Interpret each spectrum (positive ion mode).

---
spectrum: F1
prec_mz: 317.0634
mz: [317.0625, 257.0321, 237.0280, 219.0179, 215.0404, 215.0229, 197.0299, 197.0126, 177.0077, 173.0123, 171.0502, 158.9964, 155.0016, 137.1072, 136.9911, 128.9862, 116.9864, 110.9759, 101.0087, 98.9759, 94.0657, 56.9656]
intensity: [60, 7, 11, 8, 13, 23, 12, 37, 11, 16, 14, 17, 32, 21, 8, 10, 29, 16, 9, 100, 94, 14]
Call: Low-mass fragments fit 137.1072 C8H13N2+, 94.0657 C6H8N+. Energy setting: 27.5.

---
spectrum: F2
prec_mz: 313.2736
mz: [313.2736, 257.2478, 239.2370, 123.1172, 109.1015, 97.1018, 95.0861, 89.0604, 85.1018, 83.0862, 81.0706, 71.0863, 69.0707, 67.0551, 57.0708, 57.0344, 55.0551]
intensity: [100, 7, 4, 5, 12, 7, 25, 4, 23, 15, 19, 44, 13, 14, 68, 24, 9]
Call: Probably MG 16:0, C19H38O4, as [M+H-H2O]+. Energy setting: 27.5.
Fragment ions: m/z 55.0551 C4H7+ | m/z 57.0344 C3H5O+ | m/z 57.0708 C4H9+ | m/z 67.0551 C5H7+ | m/z 69.0707 C5H9+ | m/z 71.0863 C5H11+ | m/z 81.0706 C6H9+ | m/z 83.0862 C6H11+ | m/z 85.1018 C6H13+ | m/z 95.0861 C7H11+ | m/z 97.1018 C7H13+ | m/z 109.1015 C8H13+ | m/z 123.1172 C9H15+ loss of C10H22O3 | m/z 239.2370 C16H31O+ loss of C3H6O2 | m/z 257.2478 C16H33O2+ loss of C3H4O | m/z 313.2736 C19H37O3+ precursor

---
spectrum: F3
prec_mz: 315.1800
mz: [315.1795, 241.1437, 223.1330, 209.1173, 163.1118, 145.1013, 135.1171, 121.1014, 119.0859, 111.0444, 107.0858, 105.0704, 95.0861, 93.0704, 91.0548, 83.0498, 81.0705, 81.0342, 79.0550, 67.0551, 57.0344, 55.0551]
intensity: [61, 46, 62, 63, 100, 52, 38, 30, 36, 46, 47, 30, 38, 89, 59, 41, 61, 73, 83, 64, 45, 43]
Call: Tentative composition C16H27O6+. Energy setting: 27.5.
Fragment ions: m/z 55.0551 C4H7+ | m/z 57.0344 C3H5O+ | m/z 67.0551 C5H7+ | m/z 79.0550 C6H7+ | m/z 81.0342 C5H5O+ | m/z 81.0705 C6H9+ | m/z 83.0498 C5H7O+ | m/z 91.0548 C7H7+ | m/z 93.0704 C7H9+ | m/z 95.0861 C7H11+ | m/z 105.0704 C8H9+ | m/z 107.0858 C8H11+ | m/z 111.0444 C6H7O2+ | m/z 119.0859 C9H11+ loss of C7H16O6 | m/z 121.1014 C9H13+ loss of C7H14O6 | m/z 135.1171 C10H15+ loss of C6H12O6 | m/z 145.1013 C11H13+ loss of C5H14O6 | m/z 163.1118 C11H15O+ loss of C5H12O5 | m/z 209.1173 C12H17O3+ loss of C4H10O3 | m/z 223.1330 C13H19O3+ loss of C3H8O3 | m/z 241.1437 C13H21O4+ loss of C3H6O2 | m/z 315.1795 C16H27O6+ precursor

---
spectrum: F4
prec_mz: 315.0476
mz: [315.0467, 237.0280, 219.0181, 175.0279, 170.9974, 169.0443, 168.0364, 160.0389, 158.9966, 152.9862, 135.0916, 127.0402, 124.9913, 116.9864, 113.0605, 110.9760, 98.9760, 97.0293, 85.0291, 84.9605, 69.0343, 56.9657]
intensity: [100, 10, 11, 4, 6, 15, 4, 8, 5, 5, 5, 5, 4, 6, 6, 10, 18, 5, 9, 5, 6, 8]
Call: Low-mass fragments fit 135.0916 C8H11N2+, 113.0605 C6H9O2+, 85.0291 C4H5O2+. Energy setting: 27.5.

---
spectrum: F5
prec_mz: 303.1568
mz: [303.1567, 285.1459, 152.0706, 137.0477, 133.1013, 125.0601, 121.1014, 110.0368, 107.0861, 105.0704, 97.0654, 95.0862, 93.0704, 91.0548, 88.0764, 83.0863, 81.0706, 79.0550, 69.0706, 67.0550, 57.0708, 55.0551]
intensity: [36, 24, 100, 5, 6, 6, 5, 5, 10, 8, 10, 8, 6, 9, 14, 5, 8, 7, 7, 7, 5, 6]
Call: Losses from the precursor: H2O to 285.1459. Low-mass fragments fit 152.0706 C8H10NO2+, 133.1013 C10H13+, 125.0601 C7H9O2+, 107.0861 C8H11+, 105.0704 C8H9+, 97.0654 C6H9O+, 95.0862 C7H11+, 93.0704 C7H9+, 91.0548 C7H7+, 88.0764 C4H10NO+, 83.0863 C6H11+, 81.0706 C6H9+, 79.0550 C6H7+, 69.0706 C5H9+, 67.0550 C5H7+. Energy setting: 27.5.

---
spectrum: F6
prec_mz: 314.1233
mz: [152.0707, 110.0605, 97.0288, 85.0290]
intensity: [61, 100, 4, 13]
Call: Tentatively CC(=O)Nc1ccc(OC2OC(CO)C(O)C(O)C2O)cc1 or a related isomer (C14H19NO7, [M+H]+). Class: Organooxygen compounds. Energy setting: 27.5.
Possible structures for C14H19NO7 [M+H]+ (probability): CC(=O)Nc1ccc(OC2OC(CO)C(O)C(O)C2O)cc1: 0.39 | CC(=O)Nc1ccccc1OC1OC(CO)C(O)C(O)C1O: 0.14 | not listed: 0.47
Fragment ions: m/z 85.0290 C4H5O2+ | m/z 97.0288 C5H5O2+ | m/z 110.0605 C6H8NO+ | m/z 152.0707 C8H10NO2+ loss of C6H10O5

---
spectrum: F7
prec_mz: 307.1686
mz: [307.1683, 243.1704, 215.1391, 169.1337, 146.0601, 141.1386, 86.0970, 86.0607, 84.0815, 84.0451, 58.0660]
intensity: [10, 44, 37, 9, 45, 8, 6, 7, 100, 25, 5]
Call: Formula candidates: C13H27N2O4S+ 0.58. Top candidate: [M+H]+ of C13H26N2O4S. Under C13H27N2O4S+: assigned ions: 243.1704 C12H23N2O3+, 215.1391 C10H19N2O3+, 169.1337 C9H17N2O+, 146.0601 C9H8NO+, 141.1386 C8H17N2+, 86.0970 C5H12N+, 86.0607 C4H8NO+, 84.0815 C5H10N+, 84.0451 C4H6NO+, 58.0660 C3H8N+. Energy setting: 27.5.

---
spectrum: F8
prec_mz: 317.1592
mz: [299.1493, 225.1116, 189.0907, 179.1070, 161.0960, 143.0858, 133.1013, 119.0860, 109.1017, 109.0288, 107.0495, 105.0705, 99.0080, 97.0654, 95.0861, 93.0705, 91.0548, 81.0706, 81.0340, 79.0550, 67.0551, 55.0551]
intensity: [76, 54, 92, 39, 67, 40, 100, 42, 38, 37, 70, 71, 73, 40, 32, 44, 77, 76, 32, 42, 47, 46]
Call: A weak lead: MG 12:3;O3, C15H24O7, [M+H]+. Energy setting: 27.5.
Fragment ions: m/z 55.0551 C4H7+ | m/z 67.0551 C5H7+ | m/z 79.0550 C6H7+ | m/z 81.0340 C5H5O+ | m/z 81.0706 C6H9+ | m/z 91.0548 C7H7+ | m/z 93.0705 C7H9+ | m/z 95.0861 C7H11+ | m/z 97.0654 C6H9O+ | m/z 99.0080 C4H3O3+ | m/z 105.0705 C8H9+ | m/z 107.0495 C7H7O+ | m/z 109.0288 C6H5O2+ | m/z 109.1017 C8H13+ | m/z 119.0860 C9H11+ loss of C6H14O7 | m/z 133.1013 C10H13+ loss of C5H12O7 | m/z 143.0858 C11H11+ loss of C4H14O7 | m/z 161.0960 C11H13O+ loss of C4H12O6 | m/z 179.1070 C11H15O2+ loss of C4H10O5 | m/z 189.0907 C12H13O2+ loss of C3H12O5 | m/z 299.1493 C15H23O6+ loss of H2O

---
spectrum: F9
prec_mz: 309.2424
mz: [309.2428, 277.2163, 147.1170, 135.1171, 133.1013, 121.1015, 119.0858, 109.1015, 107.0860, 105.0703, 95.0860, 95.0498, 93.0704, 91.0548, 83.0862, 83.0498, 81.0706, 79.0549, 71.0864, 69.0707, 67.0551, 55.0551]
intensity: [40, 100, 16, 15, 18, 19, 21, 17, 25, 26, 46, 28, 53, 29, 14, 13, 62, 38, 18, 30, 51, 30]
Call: A weak lead: FA 18:3;O methyl ester, C19H32O3, [M+H]+. Energy setting: 27.5.
Fragment ions: m/z 55.0551 C4H7+ | m/z 67.0551 C5H7+ | m/z 69.0707 C5H9+ | m/z 71.0864 C5H11+ | m/z 79.0549 C6H7+ | m/z 81.0706 C6H9+ | m/z 83.0498 C5H7O+ | m/z 83.0862 C6H11+ | m/z 91.0548 C7H7+ | m/z 93.0704 C7H9+ | m/z 95.0498 C6H7O+ | m/z 95.0860 C7H11+ | m/z 105.0703 C8H9+ | m/z 107.0860 C8H11+ | m/z 109.1015 C8H13+ | m/z 119.0858 C9H11+ loss of C10H22O3 | m/z 121.1015 C9H13+ loss of C10H20O3 | m/z 133.1013 C10H13+ loss of C9H20O3 | m/z 135.1171 C10H15+ loss of C9H18O3 | m/z 147.1170 C11H15+ loss of C8H18O3 | m/z 277.2163 C18H29O2+ loss of CH4O | m/z 309.2428 C19H33O3+ precursor

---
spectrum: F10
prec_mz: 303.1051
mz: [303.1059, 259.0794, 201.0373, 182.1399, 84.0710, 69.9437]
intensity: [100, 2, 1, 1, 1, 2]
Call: Tentative composition C11H20NaO8+. Energy setting: 27.5.

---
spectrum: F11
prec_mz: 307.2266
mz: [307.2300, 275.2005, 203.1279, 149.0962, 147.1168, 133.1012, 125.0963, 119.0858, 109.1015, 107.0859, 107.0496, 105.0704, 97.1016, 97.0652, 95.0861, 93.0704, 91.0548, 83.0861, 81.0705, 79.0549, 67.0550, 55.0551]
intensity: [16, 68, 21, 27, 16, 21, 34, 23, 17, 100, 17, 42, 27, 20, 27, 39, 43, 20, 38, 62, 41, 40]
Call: A weak lead: FA 18:4;O methyl ester, C19H30O3, [M+H]+. Energy setting: 27.5.
Fragment ions: m/z 55.0551 C4H7+ | m/z 67.0550 C5H7+ | m/z 79.0549 C6H7+ | m/z 81.0705 C6H9+ | m/z 83.0861 C6H11+ | m/z 91.0548 C7H7+ | m/z 93.0704 C7H9+ | m/z 95.0861 C7H11+ | m/z 97.0652 C6H9O+ | m/z 97.1016 C7H13+ | m/z 105.0704 C8H9+ | m/z 107.0496 C7H7O+ | m/z 107.0859 C8H11+ | m/z 109.1015 C8H13+ loss of C11H18O3 | m/z 119.0858 C9H11+ loss of C10H20O3 | m/z 125.0963 C8H13O+ loss of C11H18O2 | m/z 133.1012 C10H13+ loss of C9H18O3 | m/z 147.1168 C11H15+ loss of C8H16O3 | m/z 149.0962 C10H13O+ loss of C9H18O2 | m/z 275.2005 C18H27O2+ loss of CH4O | m/z 307.2300 C19H31O3+ precursor

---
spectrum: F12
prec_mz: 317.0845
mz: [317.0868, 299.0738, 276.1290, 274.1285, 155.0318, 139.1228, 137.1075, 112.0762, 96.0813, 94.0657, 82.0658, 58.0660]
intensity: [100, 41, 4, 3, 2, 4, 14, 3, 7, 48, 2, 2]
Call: Losses from the precursor: H2O to 299.0738. Formula candidates: C9H13N6O7+ 0.50. Top candidate: [M+H]+ of C9H12N6O7. Under C9H13N6O7+: peaks explained: 299.0738 C9H11N6O6+, 112.0762 C6H10NO+, 96.0813 C6H10N+, 94.0657 C6H8N+, 82.0658 C5H8N+, 58.0660 C3H8N+. Energy setting: 27.5.

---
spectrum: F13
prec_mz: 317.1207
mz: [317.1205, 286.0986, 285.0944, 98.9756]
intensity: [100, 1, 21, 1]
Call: Losses from the precursor: CH4O to 285.0944. Formula candidates: C18H21O3S+ 0.24; C12H22NaO8+ 0.08. Energy setting: 27.5.

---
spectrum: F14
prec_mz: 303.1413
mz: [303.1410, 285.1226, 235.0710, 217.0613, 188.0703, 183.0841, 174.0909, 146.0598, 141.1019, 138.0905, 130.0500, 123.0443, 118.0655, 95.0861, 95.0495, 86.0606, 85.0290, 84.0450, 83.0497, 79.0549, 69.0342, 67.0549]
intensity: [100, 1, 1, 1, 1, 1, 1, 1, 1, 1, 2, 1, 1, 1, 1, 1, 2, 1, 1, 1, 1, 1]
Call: Low-mass fragments fit 130.0500 C5H8NO3+, 123.0443 C7H7O2+, 118.0655 C8H8N+, 95.0861 C7H11+, 95.0495 C6H7O+, 86.0606 C4H8NO+, 85.0290 C4H5O2+, 84.0450 C4H6NO+, 83.0497 C5H7O+, 79.0549 C6H7+, 69.0342 C4H5O+, 67.0549 C5H7+. Often a marker: 84.0450 (glutamate or glutamine fragment); isomers are possible. Energy setting: 27.5.

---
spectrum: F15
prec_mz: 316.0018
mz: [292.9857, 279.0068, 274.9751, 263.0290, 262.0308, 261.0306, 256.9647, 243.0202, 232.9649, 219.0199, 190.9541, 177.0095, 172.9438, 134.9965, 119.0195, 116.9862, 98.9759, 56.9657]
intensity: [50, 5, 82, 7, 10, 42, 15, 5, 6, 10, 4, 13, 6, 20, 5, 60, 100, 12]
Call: Likely inorganic or metal-containing ion. Energy setting: 27.5.

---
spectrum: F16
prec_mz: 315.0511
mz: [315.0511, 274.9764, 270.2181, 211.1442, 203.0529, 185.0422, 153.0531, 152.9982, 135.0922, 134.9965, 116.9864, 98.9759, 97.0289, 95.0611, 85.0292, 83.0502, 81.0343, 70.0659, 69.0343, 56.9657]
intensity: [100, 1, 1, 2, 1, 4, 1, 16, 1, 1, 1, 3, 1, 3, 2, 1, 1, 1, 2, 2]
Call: Losses from the precursor: C6H10O5 to 152.9982. Low-mass fragments fit 135.0922 C8H11N2+, 97.0289 C5H5O2+, 95.0611 C5H7N2+. Energy setting: 27.5.

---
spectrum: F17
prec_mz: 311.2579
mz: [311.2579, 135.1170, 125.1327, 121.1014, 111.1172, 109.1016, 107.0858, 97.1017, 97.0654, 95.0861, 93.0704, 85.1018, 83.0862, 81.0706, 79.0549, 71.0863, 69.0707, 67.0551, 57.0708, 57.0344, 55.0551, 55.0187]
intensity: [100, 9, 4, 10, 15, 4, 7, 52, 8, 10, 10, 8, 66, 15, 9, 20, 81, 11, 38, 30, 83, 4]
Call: A weak lead: MG 16:1, C19H36O4, [M+H-H2O]+. Energy setting: 27.5.
Fragment ions: m/z 55.0187 C3H3O+ | m/z 55.0551 C4H7+ | m/z 57.0344 C3H5O+ | m/z 57.0708 C4H9+ | m/z 67.0551 C5H7+ | m/z 69.0707 C5H9+ | m/z 71.0863 C5H11+ | m/z 79.0549 C6H7+ | m/z 81.0706 C6H9+ | m/z 83.0862 C6H11+ | m/z 85.1018 C6H13+ | m/z 93.0704 C7H9+ | m/z 95.0861 C7H11+ | m/z 97.0654 C6H9O+ | m/z 97.1017 C7H13+ | m/z 107.0858 C8H11+ | m/z 109.1016 C8H13+ | m/z 111.1172 C8H15+ | m/z 121.1014 C9H13+ loss of C10H22O3 | m/z 125.1327 C9H17+ loss of C10H18O3 | m/z 135.1170 C10H15+ loss of C9H20O3 | m/z 311.2579 C19H35O3+ precursor

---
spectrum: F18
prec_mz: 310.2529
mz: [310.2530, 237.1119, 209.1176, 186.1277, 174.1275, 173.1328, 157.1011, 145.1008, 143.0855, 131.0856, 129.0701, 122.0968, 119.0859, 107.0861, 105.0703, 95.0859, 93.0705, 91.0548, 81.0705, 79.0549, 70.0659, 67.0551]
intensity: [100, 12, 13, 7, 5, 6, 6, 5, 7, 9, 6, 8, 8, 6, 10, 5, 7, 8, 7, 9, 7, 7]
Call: Tentative composition C22H32N+. Energy setting: 27.5.
Fragment ions: m/z 67.0551 C5H7+ | m/z 70.0659 C4H8N+ | m/z 79.0549 C6H7+ | m/z 81.0705 C6H9+ | m/z 91.0548 C7H7+ | m/z 93.0705 C7H9+ | m/z 95.0859 C7H11+ | m/z 105.0703 C8H9+ | m/z 107.0861 C8H11+ | m/z 119.0859 C9H11+ loss of C13H21N | m/z 122.0968 C8H12N+ loss of C14H20 | m/z 129.0701 C10H9+ loss of C12H23N | m/z 131.0856 C10H11+ loss of C12H21N | m/z 143.0855 C11H11+ loss of C11H21N | m/z 145.1008 C11H13+ loss of C11H19N | m/z 157.1011 C12H13+ loss of C10H19N | m/z 173.1328 C13H17+ loss of C9H15N | m/z 174.1275 C12H16N+ loss of C10H16 | m/z 186.1277 C13H16N+ loss of C9H16 | m/z 310.2530 C22H32N+ precursor

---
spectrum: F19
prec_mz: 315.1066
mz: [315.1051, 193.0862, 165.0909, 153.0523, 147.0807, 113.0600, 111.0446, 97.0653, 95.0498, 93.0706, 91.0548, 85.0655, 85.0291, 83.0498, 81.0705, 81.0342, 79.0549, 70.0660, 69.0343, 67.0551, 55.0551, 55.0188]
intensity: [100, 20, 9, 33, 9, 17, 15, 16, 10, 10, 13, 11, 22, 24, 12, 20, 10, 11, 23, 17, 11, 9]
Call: Low-mass fragments fit 113.0600 C6H9O2+, 111.0446 C6H7O2+, 97.0653 C6H9O+, 95.0498 C6H7O+, 93.0706 C7H9+, 91.0548 C7H7+, 85.0655 C5H9O+, 85.0291 C4H5O2+, 83.0498 C5H7O+, 81.0705 C6H9+, 81.0342 C5H5O+, 79.0549 C6H7+. Often a marker: 91.0548 (benzyl or tropylium); isomers are possible. Energy setting: 27.5.

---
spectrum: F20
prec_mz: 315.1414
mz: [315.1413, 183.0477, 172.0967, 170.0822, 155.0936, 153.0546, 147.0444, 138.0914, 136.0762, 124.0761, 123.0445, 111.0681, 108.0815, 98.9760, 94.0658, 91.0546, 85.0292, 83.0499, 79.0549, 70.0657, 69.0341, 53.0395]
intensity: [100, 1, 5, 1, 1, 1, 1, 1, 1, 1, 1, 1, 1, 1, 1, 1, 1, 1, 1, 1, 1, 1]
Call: Low-mass fragments fit 155.0936 C6H11N4O+, 138.0914 C8H12NO+, 136.0762 C8H10NO+, 124.0761 C7H10NO+, 123.0445 C7H7O2+, 108.0815 C7H10N+, 94.0658 C6H8N+, 91.0546 C7H7+, 83.0499 C5H7O+, 79.0549 C6H7+, 70.0657 C4H8N+, 69.0341 C4H5O+. Often a marker: 91.0546 (benzyl or tropylium), 70.0657 (proline immonium); isomers are possible. Formula candidates: C11H19N6O5+ 0.30. Energy setting: 27.5.

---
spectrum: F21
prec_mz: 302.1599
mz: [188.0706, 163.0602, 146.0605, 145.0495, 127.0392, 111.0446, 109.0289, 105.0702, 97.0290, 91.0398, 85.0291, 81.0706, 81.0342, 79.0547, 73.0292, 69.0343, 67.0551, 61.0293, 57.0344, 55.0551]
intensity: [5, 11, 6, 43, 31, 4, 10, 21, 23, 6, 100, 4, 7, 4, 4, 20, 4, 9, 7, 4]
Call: Likely Phenylethyl 2-Glucoside, OCC1OC(OCCc2ccccc2)C(O)C(O)C1O or a close isomer (C14H20O6, [M+NH4]+). Class: Organooxygen compounds. Energy setting: 27.5.
Possible structures for C14H20O6 [M+NH4]+ (probability): Phenylethyl 2-Glucoside, OCC1OC(OCCc2ccccc2)C(O)C(O)C1O: 0.89 | not listed: 0.11
Fragment ions: m/z 55.0551 C4H7+ | m/z 57.0344 C3H5O+ | m/z 61.0293 C2H5O2+ | m/z 67.0551 C5H7+ | m/z 69.0343 C4H5O+ | m/z 73.0292 C3H5O2+ | m/z 79.0547 C6H7+ | m/z 81.0342 C5H5O+ | m/z 81.0706 C6H9+ | m/z 85.0291 C4H5O2+ | m/z 91.0398 C3H7O3+ | m/z 97.0290 C5H5O2+ | m/z 105.0702 C8H9+ loss of C6H15NO6 | m/z 109.0289 C6H5O2+ loss of C8H19NO4 | m/z 111.0446 C6H7O2+ loss of C8H17NO4 | m/z 127.0392 C6H7O3+ loss of C8H17NO3 | m/z 145.0495 C6H9O4+ loss of C8H15NO2 | m/z 163.0602 C6H11O5+ loss of C8H13NO | m/z 188.0706 C11H10NO2+ loss of C3H14O4

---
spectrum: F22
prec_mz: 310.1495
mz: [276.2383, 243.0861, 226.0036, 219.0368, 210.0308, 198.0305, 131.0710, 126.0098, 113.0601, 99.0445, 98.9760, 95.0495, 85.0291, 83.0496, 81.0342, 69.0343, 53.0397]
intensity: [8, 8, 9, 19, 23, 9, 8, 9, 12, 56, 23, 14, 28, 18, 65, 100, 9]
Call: Likely formula C12H20O8 ([M+NH4]+, ion C12H24NO8+). Energy setting: 27.5.
Fragment ions: m/z 69.0343 C4H5O+ | m/z 81.0342 C5H5O+ | m/z 83.0496 C5H7O+ | m/z 85.0291 C4H5O2+ | m/z 95.0495 C6H7O+ | m/z 99.0445 C5H7O2+ | m/z 113.0601 C6H9O2+ loss of C6H15NO6 | m/z 131.0710 C6H11O3+ loss of C6H13NO5 | m/z 243.0861 C11H15O6+ loss of CH9NO2

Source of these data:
Source given for the study: Lygodium japonicum
Instrument: Q Exactive
Title: Reference metabolome of Lygodium japonicum, several tissues, redundant spectra removed
